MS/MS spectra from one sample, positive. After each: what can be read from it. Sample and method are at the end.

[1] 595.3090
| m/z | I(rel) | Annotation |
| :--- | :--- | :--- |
| 595.3098 | 100 | C30H44N4NaO7+ (precursor) |
| 593.3221 | 16 |  |
| 407.2044 | 12 |  |
| 593.3574 | 11 |  |
| 557.3492 | 4 |  |
| 409.2176 | 4 |  |
| 592.3688 | 4 |  |
| 579.3116 | 4 |  |
| 155.1065 | 4 | C9H15O2+ |
| 119.0823 | 4 |  |
| 125.0978 | 3 |  |
| 337.1069 | 3 | C20H17O5+ |
| 127.1110 | 3 | C8H15O+ |
| 231.1342 | 3 |  |
| 307.1918 | 3 | C19H23N4+ |
| 423.1924 | 3 |  |
| 562.8152 | 3 |  |
| 209.1534 | 3 | C13H21O2+ |
Assignment: Tentative composition C30H44N4NaO7+. Another ion of the same compound would help confirm this. Confidence 0.69. Elutes at 313 s.

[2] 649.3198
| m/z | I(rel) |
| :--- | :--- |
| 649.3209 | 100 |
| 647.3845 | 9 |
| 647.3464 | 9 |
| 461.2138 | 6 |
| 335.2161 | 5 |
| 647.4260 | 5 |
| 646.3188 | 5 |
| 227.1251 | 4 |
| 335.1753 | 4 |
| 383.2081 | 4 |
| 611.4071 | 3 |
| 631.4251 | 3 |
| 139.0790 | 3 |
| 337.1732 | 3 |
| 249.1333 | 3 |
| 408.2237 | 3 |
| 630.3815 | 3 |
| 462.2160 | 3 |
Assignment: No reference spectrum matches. No confident formula. Elutes at 314 s.

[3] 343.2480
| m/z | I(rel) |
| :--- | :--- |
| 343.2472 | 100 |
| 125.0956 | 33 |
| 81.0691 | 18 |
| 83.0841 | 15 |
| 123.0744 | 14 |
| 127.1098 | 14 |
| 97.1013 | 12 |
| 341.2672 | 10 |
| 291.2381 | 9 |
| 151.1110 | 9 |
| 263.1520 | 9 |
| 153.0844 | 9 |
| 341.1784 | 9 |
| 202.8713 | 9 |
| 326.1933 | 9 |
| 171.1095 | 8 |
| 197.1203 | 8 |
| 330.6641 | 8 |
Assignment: Tentative composition C19H35O5+. A better scan would help confirm this. Elutes at 315 s.

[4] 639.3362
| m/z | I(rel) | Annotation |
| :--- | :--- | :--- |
| 639.3372 | 100 | C32H48N4NaO8+ (precursor) |
| 451.2265 | 18 |  |
| 637.3229 | 12 |  |
| 637.3903 | 11 |  |
| 211.0916 | 10 | C6H15N2O6+ |
| 452.2364 | 6 |  |
| 437.2010 | 4 |  |
| 225.1119 | 4 | C12H17O4+ |
| 453.2487 | 4 |  |
| 636.3439 | 3 |  |
| 229.1611 | 3 |  |
| 163.1111 | 3 | C11H15O+ |
| 619.3778 | 3 |  |
| 125.0931 | 3 | C6H14NaO+ |
| 227.1362 | 3 | C9H20N2NaO3+ |
| 460.3548 | 3 | C30H47NNaO+ |
| 499.2562 | 3 |  |
| 337.1895 | 2 |  |
Assignment: Tentative composition C32H48N4NaO8+. Confidence 0.58. Elutes at 315 s.
Possible structures for C32H48N4O8 [M+Na]+ (probability): alvespimycin, COC1C=CC=C(C)C(=O)NC2=CC(=O)C(NCCN(C)C)=C(CC(C)CC(OC)C(O)C(C)C=C(C)C1OC(N)=O)C2=O (12%); other (88%)

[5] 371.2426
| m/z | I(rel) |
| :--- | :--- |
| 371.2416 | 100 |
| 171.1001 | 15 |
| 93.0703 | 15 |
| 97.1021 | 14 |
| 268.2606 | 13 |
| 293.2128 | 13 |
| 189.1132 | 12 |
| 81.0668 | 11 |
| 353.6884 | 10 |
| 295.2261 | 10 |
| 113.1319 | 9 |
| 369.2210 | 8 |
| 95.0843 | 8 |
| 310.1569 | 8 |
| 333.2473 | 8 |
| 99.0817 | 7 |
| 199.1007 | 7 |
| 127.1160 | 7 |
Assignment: Tentative composition C20H35O6+. Elutes at 316 s.

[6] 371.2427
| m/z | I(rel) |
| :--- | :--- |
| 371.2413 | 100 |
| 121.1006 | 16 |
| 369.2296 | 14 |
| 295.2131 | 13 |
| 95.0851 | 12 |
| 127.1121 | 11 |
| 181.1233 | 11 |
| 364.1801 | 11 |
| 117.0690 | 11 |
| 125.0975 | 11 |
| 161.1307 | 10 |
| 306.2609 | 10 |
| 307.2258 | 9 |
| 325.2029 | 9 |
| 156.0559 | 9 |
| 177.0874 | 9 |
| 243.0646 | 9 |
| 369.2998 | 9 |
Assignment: Tentative composition C20H35O6+. A better scan would help confirm this. Elutes at 317 s.

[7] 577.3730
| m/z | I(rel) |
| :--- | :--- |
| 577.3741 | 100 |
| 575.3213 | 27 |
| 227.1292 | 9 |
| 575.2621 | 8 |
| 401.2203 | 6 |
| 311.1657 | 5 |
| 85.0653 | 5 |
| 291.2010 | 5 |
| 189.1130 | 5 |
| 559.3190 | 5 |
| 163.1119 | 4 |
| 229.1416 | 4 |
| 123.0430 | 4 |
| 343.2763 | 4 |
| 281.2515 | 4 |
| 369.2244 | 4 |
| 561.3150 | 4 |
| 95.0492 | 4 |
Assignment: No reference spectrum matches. No confident formula. Low-mass fragments fit 163.1119 C11H15O+, 95.0492 C6H7O+, 85.0653 C5H9O+. Elutes at 318 s.

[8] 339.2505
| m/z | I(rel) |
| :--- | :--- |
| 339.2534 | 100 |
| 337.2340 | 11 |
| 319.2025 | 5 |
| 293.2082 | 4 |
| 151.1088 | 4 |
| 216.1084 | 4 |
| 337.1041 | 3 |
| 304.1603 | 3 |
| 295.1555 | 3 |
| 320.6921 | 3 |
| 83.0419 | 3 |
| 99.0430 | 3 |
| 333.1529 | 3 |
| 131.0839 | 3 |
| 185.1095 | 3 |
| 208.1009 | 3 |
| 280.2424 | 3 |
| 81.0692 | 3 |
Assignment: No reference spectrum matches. No confident formula. Neutral losses: C2H6O to 293.2082. Low-mass fragments fit 81.0692 C6H9+. Elutes at 319 s.

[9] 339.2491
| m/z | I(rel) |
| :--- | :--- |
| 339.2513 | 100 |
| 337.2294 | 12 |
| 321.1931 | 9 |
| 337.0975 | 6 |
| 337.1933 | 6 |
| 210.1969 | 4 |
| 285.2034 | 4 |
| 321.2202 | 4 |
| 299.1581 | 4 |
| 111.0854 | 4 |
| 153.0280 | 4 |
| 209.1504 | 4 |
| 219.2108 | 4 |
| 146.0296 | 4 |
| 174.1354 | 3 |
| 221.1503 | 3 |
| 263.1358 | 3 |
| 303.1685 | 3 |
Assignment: Tentative composition C18H36NaO4+. A better scan would help confirm this. Elutes at 320 s.

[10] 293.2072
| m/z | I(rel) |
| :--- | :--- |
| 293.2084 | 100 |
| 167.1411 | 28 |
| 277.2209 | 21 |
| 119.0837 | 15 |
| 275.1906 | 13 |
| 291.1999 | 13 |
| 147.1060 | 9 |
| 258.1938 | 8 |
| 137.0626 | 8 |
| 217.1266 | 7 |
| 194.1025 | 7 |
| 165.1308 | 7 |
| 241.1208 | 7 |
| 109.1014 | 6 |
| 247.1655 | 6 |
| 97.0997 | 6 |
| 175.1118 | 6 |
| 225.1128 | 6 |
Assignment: Tentative composition C16H30NaO3+. Another ion of the same compound would help confirm this. Elutes at 320 s.

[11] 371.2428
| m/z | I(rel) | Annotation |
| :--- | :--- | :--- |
| 371.2430 | 100 | C20H35O6+ (precursor) |
| 125.0956 | 10 | C8H13O+ |
| 189.1102 | 10 |  |
| 127.1107 | 9 | C8H15O+ |
| 171.1030 | 9 |  |
| 97.1004 | 7 | C7H13+ |
| 227.1289 | 7 |  |
| 109.1005 | 2 | C8H13+ |
| 143.1048 | 1 |  |
| 369.2199 | 1 |  |
| 135.0801 | 1 | C9H11O+ |
| 190.1139 | 1 |  |
| 360.2056 | 1 |  |
| 195.1043 | 1 |  |
| 107.0825 | 1 |  |
| 153.0903 | 1 | C9H13O2+ |
| 339.2518 | 1 |  |
| 123.0800 | 1 | C8H11O+ |
Assignment: Tentative composition C20H35O6+. A better scan would help confirm this. Confidence 0.81. Elutes at 321 s.

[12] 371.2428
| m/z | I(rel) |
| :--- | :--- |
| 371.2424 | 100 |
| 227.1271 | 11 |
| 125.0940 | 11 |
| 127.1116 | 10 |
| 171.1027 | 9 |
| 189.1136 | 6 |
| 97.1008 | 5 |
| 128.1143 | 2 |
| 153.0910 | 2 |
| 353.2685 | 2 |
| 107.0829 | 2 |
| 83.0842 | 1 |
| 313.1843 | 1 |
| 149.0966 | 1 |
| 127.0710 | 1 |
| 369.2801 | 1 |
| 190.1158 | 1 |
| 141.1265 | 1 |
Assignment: Tentative composition C20H35O6+. A better scan would help confirm this. Elutes at 322 s.

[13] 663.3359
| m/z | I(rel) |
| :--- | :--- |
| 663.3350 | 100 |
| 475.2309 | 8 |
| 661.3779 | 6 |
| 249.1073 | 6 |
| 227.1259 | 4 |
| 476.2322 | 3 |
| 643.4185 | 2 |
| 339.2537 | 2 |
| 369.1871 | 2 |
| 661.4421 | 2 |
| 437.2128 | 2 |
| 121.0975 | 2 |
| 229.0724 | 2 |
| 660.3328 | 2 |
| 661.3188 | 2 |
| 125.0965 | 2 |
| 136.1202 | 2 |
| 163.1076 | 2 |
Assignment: Tentative composition C33H52NaO12+. A better scan would help confirm this. Elutes at 325 s.

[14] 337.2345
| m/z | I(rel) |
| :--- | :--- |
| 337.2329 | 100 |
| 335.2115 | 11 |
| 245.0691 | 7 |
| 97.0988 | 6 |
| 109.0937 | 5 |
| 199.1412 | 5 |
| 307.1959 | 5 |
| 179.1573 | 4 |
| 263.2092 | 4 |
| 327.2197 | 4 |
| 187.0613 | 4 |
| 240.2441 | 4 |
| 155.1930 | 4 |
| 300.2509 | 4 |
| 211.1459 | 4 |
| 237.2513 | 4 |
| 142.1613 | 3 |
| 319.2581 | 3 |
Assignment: The ion is C18H34NaO4+. Another ion of the same compound would help confirm this. Elutes at 325 s.

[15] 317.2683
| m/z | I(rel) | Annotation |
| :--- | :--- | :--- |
| 299.2567 | 100 | C18H35O3+ loss of H2O |
| 155.1416 | 83 |  |
| 263.2375 | 83 | C18H31O+ loss of 3 H2O |
| 281.2457 | 72 | C18H33O2+ loss of 2 H2O |
| 83.0852 | 60 | C6H11+ |
| 97.1003 | 46 | C7H13+ |
| 155.1084 | 38 |  |
| 81.0696 | 36 | C6H9+ |
| 123.1158 | 35 | C9H15+ |
| 300.2621 | 34 |  |
| 282.2536 | 33 |  |
| 95.0836 | 31 |  |
| 264.2385 | 29 |  |
| 253.2496 | 29 |  |
| 245.2271 | 26 | C18H29+ loss of H8O4 |
| 279.2288 | 26 |  |
| 141.1265 | 25 | C9H17O+ |
| 109.1008 | 18 | C8H13+ |
Assignment: Likely formula C18H36O4 ([M+H]+, ion C18H37O4+). Confidence 0.74. Elutes at 326 s.
Possible structures for C18H36O4 [M+H]+ (probability): 9,10-Dihydroxystearic acid, CCCCCCCCC(O)C(O)CCCCCCCC(=O)O (26%); 8,11-dihydroxyoctadecanoic acid, CCCCCCCC(O)CCC(O)CCCCCCC(=O)O (5%); 9,12-dihydroxy stearic acid, CCCCCCC(O)CCC(O)CCCCCCCC(=O)O (4%); 15,16-Dihydroxyoctadecanoic acid, CCC(O)C(O)CCCCCCCCCCCCCC(=O)O (3%); other (62%)

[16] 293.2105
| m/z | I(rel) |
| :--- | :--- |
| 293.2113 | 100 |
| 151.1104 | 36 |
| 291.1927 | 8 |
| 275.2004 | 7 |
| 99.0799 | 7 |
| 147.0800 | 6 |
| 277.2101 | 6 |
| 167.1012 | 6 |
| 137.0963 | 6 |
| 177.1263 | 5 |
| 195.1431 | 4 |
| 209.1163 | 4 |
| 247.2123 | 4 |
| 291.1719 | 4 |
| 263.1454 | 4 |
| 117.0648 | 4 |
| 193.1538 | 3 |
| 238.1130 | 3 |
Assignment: Tentative composition C18H29O3+. Elutes at 327 s.

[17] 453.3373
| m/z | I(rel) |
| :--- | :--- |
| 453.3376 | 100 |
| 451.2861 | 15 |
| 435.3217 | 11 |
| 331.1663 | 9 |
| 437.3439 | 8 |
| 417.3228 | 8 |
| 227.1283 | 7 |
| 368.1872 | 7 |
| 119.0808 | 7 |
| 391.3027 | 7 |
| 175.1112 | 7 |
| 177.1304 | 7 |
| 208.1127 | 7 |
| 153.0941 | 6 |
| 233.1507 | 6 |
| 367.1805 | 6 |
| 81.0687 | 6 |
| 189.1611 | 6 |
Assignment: Tentative composition C30H45O3+. A better scan would help confirm this. Elutes at 328 s.

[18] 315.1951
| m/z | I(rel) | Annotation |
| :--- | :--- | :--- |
| 315.1944 | 100 | C20H27O3+ (precursor) |
| 187.1108 | 59 | C13H15O+ |
| 141.1268 | 24 | C9H17O+ |
| 279.2296 | 20 |  |
| 199.1120 | 9 | C14H15O+ |
| 213.1295 | 9 |  |
| 121.0999 | 8 |  |
| 295.2284 | 7 |  |
| 145.0649 | 7 | C10H9O+ |
| 313.1841 | 7 |  |
| 269.1893 | 6 | C19H25O+ loss of CH2O2 |
| 280.2338 | 6 |  |
| 157.0872 | 6 |  |
| 123.1157 | 5 | C9H15+ |
| 142.1274 | 5 |  |
| 141.0903 | 5 | C8H13O2+ |
| 296.2308 | 5 |  |
| 111.0793 | 4 | C7H11O+ |
Assignment: Likely CC(C)c1ccc2c(c1)C(=O)CC1C(C)(C(=O)O)CCCC21C or a close isomer (C20H26O3, [M+H]+). Confidence 0.75. Elutes at 328 s.
Possible structures for C20H26O3 [M+H]+ (probability): CC(C)c1ccc2c(c1)C(=O)CC1C(C)(C(=O)O)CCCC21C (43%); CCc1c(C)ccc2c1C(=O)CC1C(C)(C(=O)O)CCCC21C (3%); other (54%)

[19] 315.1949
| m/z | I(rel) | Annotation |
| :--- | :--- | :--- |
| 315.1951 | 100 | C20H27O3+ (precursor) |
| 187.1106 | 51 | C13H15O+ |
| 188.1149 | 12 |  |
| 279.2324 | 9 |  |
| 141.1264 | 8 | C9H17O+ |
| 199.1090 | 8 |  |
| 227.1447 | 8 |  |
| 213.1266 | 6 | C15H17O+ |
| 145.0643 | 5 | C10H9O+ |
| 171.0800 | 5 | C12H11O+ |
| 147.0812 | 5 |  |
| 209.1297 | 4 |  |
| 269.1919 | 4 |  |
| 297.2453 | 4 |  |
| 95.0842 | 3 |  |
| 233.2266 | 3 |  |
| 280.2364 | 3 |  |
| 155.1044 | 3 |  |
Assignment: Tentatively CC(C)c1ccc2c(c1)C(=O)CC1C(C)(C(=O)O)CCCC21C or a related isomer (C20H26O3, [M+H]+). A better scan would help confirm this. Confidence 0.60. Elutes at 329 s.
Possible structures for C20H26O3 [M+H]+ (probability): CC(C)c1ccc2c(c1)C(=O)CC1C(C)(C(=O)O)CCCC21C (39%); CCc1c(C)ccc2c1C(=O)CC1C(C)(C(=O)O)CCCC21C (4%); CC(C)c1ccc2c(c1)C(=O)CC1C(C)(OC=O)CCCC21C (4%); other (53%)

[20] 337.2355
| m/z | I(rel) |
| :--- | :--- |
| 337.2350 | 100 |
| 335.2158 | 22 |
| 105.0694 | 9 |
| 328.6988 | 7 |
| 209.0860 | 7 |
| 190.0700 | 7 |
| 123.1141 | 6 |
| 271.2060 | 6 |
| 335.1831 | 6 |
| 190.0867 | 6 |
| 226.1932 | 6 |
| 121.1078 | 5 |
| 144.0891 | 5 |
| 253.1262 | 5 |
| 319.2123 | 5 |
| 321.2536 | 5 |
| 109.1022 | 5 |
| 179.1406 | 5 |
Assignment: Tentative composition C18H34NaO4+. Another ion of the same compound would help confirm this. Elutes at 329 s.

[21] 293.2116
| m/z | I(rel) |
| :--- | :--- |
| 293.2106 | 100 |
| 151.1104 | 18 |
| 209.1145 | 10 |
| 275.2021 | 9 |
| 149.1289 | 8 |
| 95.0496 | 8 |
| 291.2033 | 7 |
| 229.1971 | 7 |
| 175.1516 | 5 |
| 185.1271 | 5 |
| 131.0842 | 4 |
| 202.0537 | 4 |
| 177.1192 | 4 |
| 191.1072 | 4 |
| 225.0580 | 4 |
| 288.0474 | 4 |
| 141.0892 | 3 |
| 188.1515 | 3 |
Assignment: Tentative composition C18H29O3+. A better scan would help confirm this. Elutes at 329 s.

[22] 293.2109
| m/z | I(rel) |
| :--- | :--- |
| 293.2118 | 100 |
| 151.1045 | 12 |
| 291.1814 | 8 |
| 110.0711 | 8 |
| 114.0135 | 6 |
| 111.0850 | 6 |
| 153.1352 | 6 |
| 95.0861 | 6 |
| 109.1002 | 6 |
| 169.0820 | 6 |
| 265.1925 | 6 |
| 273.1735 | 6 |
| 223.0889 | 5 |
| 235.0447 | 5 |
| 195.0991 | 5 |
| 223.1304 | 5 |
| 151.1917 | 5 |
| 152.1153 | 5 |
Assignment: Tentative composition C18H29O3+. Elutes at 330 s.

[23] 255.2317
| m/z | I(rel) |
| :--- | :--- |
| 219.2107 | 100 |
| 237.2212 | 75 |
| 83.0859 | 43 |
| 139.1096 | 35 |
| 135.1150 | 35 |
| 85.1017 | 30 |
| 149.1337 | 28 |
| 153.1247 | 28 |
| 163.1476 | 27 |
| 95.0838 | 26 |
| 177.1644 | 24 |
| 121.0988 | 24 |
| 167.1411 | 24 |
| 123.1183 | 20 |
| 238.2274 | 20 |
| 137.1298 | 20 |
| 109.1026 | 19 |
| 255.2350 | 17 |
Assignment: The ion is C16H31O2+. A better scan would help confirm this. Elutes at 331 s.

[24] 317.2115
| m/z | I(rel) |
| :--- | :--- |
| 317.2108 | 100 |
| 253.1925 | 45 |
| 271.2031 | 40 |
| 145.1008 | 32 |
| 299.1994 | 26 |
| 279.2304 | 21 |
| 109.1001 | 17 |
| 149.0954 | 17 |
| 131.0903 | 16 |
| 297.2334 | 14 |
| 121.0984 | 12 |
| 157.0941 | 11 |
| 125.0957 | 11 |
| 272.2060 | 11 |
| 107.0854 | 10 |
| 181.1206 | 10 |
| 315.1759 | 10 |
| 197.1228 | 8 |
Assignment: The ion is C20H29O3+. Elutes at 333 s.

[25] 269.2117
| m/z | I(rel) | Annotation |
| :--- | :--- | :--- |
| 251.2006 | 100 | C16H27O2+ loss of H2O |
| 252.2005 | 32 |  |
| 141.1252 | 30 |  |
| 81.0688 | 18 | C6H9+ |
| 155.1405 | 15 |  |
| 99.0434 | 15 | C5H7O2+ |
| 223.2015 | 15 |  |
| 233.1877 | 14 |  |
| 169.1205 | 13 |  |
| 121.0989 | 13 |  |
| 269.2129 | 13 | C16H29O3+ (precursor) |
| 205.1977 | 12 |  |
| 109.1007 | 11 | C8H13+ |
| 95.0489 | 10 | C6H7O+ |
| 135.0812 | 10 | C9H11O+ |
| 155.1042 | 9 |  |
| 224.2066 | 8 |  |
| 141.0482 | 8 |  |
Assignment: Tentative composition C16H29O3+. Confidence 0.86. Elutes at 336 s.
